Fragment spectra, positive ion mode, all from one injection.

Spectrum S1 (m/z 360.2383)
85.029 68 C4H5O2+
105.034 185 C7H5O+
127.039 109 C6H7O3+
145.050 136 C6H9O4+
163.075 999 C10H11O2+
217.016 69
240.165 35
249.186 55 C16H25O2+
306.208 34
318.970 49
324.217 181 C18H30NO4+ (2 H2O lost)
325.117 99
325.225 38
342.227 92 C18H32NO5+ (H2O lost)
343.100 75
343.157 139
343.237 39
360.238 290 precursor
Which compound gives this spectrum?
Best ion formula, uncertain: C18H34NO6+. This spectrum alone may not be enough to confirm it. Confidence 0.73. RT 14.0 min.
Candidates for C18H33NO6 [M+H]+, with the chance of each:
- COC(=O)CCC(=O)OCCOCCN1C(C)(C)CC(O)CC1(C)C (in silico) 0.08
- COC(=O)CCC(=O)OC1CC(C)(C)N(OCC(C)(C)O)C(C)(C)C1 0.04
- not listed 0.88

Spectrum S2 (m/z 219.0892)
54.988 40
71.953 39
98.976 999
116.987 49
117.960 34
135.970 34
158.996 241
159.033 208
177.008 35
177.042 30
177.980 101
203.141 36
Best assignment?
Reads as metal adduct ion. Confidence 0.71. RT 14.6 min.

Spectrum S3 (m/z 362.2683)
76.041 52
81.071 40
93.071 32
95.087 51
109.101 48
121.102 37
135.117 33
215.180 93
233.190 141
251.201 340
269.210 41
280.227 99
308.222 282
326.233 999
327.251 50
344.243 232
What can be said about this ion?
C22H36NO3+; most likely C22H35NO3 as [M+H]+. No structure assigned. RT 15.4 min.

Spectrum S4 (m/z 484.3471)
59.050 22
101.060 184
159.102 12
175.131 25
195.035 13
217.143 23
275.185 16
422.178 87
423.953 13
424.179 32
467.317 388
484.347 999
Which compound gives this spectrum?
Fragments with one fitting formula: 59.050 C3H7O+. Ranked ion formulas (unconfirmed): C27H50NO4S+ 0.13. RT 15.5 min.

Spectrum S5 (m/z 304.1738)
69.036 70
98.976 48
111.118 37
113.061 999 C6H9O2+
199.170 67 C12H23O2+
262.981 54
269.151 31
286.167 40 C14H24NO5+ (H2O lost)
286.214 34
287.151 177 C14H23O6+ (NH3 lost)
287.222 32
304.178 282 precursor
What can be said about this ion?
Best ion formula, uncertain: C14H26NO6+. This spectrum alone may not be enough to confirm it. Confidence 0.72. RT 15.8 min.

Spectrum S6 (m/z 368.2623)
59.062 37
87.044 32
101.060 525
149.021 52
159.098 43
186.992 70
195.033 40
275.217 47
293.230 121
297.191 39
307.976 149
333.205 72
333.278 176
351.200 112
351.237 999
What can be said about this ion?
Mass differences fit NH3 to 351.237, C2H5NO2 to 293.230. Ranked ion formulas (unconfirmed): C17H38NO7+ 0.64; C21H38NO2S+ 0.11. The first would be C17H34O7 as [M+NH4]+. Assuming C17H38NO7+: fragment formulas: 351.237 C17H35O7+, 101.060 C5H9O2+. RT 16.9 min.

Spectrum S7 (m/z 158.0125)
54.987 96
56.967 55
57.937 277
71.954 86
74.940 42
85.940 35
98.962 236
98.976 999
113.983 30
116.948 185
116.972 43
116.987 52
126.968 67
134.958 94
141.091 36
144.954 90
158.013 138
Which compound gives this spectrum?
Reads as inorganic or metal-containing ion. Confidence 0.80. RT 17.3 min.

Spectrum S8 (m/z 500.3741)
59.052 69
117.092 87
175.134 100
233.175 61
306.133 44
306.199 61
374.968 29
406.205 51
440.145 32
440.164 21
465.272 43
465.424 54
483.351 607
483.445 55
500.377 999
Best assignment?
Mass differences fit NH3 to 483.351. Ranked ion formulas (unconfirmed): C31H50NO4+ 0.65. The first would be C31H46O4 as [M+NH4]+. Assuming C31H50NO4+: main product ions: 483.351 C31H47O4+, 233.175 C12H25O4+, 175.134 C9H19O3+, 117.092 C6H13O2+. RT 17.6 min.

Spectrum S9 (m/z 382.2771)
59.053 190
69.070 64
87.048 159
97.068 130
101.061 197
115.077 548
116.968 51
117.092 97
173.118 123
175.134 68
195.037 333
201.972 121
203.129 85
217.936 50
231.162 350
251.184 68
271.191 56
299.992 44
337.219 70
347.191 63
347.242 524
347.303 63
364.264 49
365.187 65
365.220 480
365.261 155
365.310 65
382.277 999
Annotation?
Mass differences fit H2O + NH3 to 347.242. Fragments with one fitting formula: 117.092 C6H13O2+, 115.077 C6H11O2+, 69.070 C5H9+. RT 18.0 min.

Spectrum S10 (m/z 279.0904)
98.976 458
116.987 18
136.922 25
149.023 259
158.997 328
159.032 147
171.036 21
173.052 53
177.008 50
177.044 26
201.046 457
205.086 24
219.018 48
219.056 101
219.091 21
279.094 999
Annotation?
Composition C18H16OP+; not identified further. RT 18.1 min.

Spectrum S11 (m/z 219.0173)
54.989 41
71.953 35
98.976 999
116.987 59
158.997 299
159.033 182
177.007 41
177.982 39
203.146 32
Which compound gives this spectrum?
Reads as metal adduct ion. Confidence 0.66. RT 18.5 min.

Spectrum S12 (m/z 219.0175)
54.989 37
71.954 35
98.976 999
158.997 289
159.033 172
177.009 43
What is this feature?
Reads as metal adduct ion. Confidence 0.66. RT 19.0 min.

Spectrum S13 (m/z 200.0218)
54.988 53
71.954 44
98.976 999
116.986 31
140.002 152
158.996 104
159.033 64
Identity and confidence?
Reads as calcium adduct ion (CaC6H10NO4+). Confidence 0.80. RT 19.7 min.

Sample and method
Organism: Homo sapiens
Clinical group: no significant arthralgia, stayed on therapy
Time: 3 months
Method: positive mode
Treatment: aromatase inhibitor therapy
Material: serum
Study: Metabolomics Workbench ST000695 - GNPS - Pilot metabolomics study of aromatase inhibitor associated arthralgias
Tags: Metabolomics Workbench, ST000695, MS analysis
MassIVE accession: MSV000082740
